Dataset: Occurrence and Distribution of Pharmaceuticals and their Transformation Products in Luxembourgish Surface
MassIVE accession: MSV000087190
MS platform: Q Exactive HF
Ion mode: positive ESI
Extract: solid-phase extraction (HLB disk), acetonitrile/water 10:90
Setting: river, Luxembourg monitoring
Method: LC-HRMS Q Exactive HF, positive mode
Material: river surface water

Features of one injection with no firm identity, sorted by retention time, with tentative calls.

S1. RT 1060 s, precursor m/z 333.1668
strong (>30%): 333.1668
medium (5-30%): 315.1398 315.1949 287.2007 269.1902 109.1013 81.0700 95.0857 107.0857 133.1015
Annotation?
Ion formula probably C17H26NaO5+. A better scan would help confirm this. (p = 0.74).
Fragment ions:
  m/z 333.1668 C17H26NaO5+ precursor
  m/z 133.1015 C10H13+
  m/z 109.1013 C8H13+
  m/z 107.0857 C8H11+
  m/z 95.0857 C7H11+
  m/z 81.0700 C6H9+

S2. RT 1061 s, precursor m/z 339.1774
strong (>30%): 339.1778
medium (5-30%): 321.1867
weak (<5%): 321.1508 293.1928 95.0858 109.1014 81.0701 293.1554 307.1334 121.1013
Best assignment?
Fragments with one fitting formula: 121.1013 C9H13+, 109.1014 C8H13+, 95.0858 C7H11+, 81.0701 C6H9+.

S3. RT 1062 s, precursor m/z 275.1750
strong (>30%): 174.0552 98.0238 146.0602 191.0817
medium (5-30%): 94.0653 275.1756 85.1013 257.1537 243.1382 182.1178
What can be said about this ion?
Likely formula C16H22N2O2 ([M+H]+, ion C16H23N2O2+). (p = 0.77).
Fragment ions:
  m/z 275.1756 C16H23N2O2+ precursor
  m/z 191.0817 C10H11N2O2+
  m/z 182.1178 C10H16NO2+
  m/z 174.0552 C10H8NO2+
  m/z 146.0602 C9H8NO+
  m/z 98.0238 C4H4NO2+
  m/z 94.0653 C6H8N+
  m/z 85.1013 C6H13+
